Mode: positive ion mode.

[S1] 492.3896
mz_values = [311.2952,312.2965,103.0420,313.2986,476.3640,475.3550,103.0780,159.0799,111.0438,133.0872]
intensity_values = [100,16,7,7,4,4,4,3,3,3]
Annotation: Tentative composition C26H54NO7+. Another ion of the same compound would help confirm this. RT = 483 s

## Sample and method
Organism: Homo sapiens
Acquired on: maXis impact HD
Extract: 90% ethanol-water
Method: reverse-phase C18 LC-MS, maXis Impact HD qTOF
Material: stool (fecal swab)
Project: American Gut Phase 1 - Metabolomics
Tags: human, stool, fecal, metabolome
